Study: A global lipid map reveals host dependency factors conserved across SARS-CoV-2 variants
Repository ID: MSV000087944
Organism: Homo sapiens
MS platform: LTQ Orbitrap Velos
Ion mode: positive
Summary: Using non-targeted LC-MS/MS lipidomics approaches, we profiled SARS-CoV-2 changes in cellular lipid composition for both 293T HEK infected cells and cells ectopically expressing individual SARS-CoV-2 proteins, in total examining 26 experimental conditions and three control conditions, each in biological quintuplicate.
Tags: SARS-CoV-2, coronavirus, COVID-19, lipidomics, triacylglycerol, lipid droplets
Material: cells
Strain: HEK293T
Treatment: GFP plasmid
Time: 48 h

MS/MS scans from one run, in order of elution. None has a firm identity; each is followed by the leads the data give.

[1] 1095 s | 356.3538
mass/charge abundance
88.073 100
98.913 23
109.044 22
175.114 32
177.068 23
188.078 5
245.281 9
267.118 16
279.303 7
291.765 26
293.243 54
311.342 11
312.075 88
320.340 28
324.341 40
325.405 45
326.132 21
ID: Composition C22H46NO2+; not identified further. Much of the strong signal is not assigned to this ion.

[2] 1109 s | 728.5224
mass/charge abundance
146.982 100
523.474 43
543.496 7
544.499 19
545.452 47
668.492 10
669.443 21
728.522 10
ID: C38H76NNaO8P+; most likely C38H76NO8P as [M+Na]+. No structure assigned.

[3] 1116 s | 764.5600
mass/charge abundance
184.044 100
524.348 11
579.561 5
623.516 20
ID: Tentative composition C44H79NO7P+. This scan alone may not settle the call.

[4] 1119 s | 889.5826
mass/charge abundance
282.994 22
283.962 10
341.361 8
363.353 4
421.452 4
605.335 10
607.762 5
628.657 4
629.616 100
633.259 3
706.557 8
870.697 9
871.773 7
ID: A weak lead: PI 38:3, C47H85O13P, [M+H]+. This scan alone may not settle the call.

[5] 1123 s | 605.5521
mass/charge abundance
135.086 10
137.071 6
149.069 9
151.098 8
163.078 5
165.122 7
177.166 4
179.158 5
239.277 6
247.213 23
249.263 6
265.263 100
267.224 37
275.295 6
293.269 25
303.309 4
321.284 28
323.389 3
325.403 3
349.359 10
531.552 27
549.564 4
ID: Mass differences fit C2H2O3 to 531.552. Tentative composition C39H73O4+. This scan alone may not settle the call. Much of the strong signal is not assigned to this ion.

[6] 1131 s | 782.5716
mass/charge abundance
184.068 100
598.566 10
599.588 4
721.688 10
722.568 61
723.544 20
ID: Tentative composition C44H81NO8P+. This scan alone may not settle the call. Much of the strong signal is not assigned to this ion.

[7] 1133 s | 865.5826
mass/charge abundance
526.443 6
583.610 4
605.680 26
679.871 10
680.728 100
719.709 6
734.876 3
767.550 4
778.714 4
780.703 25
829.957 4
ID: Tentative composition C45H86O13P+. This ion alone may not settle the call. Much of the strong signal is not assigned to this ion.

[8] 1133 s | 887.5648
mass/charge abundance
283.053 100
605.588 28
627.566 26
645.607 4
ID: A weak lead: PI 36:1, C45H85O13P, [M+Na]+. This scan alone may not settle the call.

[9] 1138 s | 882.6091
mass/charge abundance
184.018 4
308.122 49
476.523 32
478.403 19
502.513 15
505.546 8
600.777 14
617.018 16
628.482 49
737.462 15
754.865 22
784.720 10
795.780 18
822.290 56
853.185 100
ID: Tentative composition C45H89NO13P+. This ion alone may not settle the call.

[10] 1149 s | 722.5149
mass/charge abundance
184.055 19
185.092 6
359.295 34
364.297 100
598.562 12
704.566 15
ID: Tentative composition C41H73NO7P+. This scan alone may not settle the call.

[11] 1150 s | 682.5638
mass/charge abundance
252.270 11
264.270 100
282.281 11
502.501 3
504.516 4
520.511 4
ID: Fragment formulas: 520.511 C34H66NO2+, 504.516 C34H66NO+, 282.281 C18H36NO+, 264.270 C18H34N+, 252.270 C17H34N+. Likely the lipid HexCer 34:1;O2 (C40H77NO8, [M+H-H2O]+).

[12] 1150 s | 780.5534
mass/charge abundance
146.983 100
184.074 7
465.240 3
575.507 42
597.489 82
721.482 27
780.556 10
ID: Mass differences fit C3H9N to 721.482. Assigned ions: 721.482 C39H71NaO8P+, 575.507 C37H67O4+, 146.983 C2H5NaO4P+. C42H80NNaO8P+; most likely C42H80NO8P as [M+Na]+. No structure assigned.

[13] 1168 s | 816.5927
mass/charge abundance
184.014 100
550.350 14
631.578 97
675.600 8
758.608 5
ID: Tentative composition C48H83NO7P+. This scan alone may not settle the call.

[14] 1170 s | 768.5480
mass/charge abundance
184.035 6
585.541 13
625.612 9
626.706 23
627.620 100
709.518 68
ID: Tentative composition C43H77NO8P+. What was isolated is the M+2 isotope of that ion.

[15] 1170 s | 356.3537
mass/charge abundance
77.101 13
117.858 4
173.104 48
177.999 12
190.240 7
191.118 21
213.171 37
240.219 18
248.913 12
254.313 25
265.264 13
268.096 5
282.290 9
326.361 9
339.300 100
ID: Composition C22H46NO2+; not identified further. Much of the strong signal is not assigned to this ion.

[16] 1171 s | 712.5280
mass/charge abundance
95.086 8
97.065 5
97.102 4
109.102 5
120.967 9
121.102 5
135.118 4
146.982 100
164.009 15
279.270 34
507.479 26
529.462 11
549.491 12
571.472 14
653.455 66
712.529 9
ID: Mass differences fit C3H9N to 653.455. Fragments: 653.455 C35H67NaO7P+, 279.270 C19H35O+, 146.982 C2H5NaO4P+. Likely the lipid PC O-30:1 (C38H76NO7P, [M+Na]+).

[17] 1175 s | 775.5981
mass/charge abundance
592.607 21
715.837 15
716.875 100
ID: Tentative composition C42H84N2O8P+. This scan alone may not settle the call. Much of the strong signal is not assigned to this ion.

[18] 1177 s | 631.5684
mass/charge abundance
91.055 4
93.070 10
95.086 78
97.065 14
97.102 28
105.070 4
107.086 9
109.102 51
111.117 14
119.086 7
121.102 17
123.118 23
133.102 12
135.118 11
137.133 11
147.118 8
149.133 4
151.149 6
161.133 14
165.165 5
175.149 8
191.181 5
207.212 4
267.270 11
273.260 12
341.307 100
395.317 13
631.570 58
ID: Fragment formulas: 341.307 C21H41O3+, 123.118 C9H15+, 121.102 C9H13+, 109.102 C8H13+, 97.102 C7H13+, 95.086 C7H11+. C41H75O4+; most likely C41H76O5 as [M+H-H2O]+. No structure assigned. Class: Glycerolipids.

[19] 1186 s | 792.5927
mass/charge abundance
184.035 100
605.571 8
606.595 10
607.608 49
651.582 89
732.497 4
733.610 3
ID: Tentative composition C46H83NO7P+. This scan alone may not settle the call.
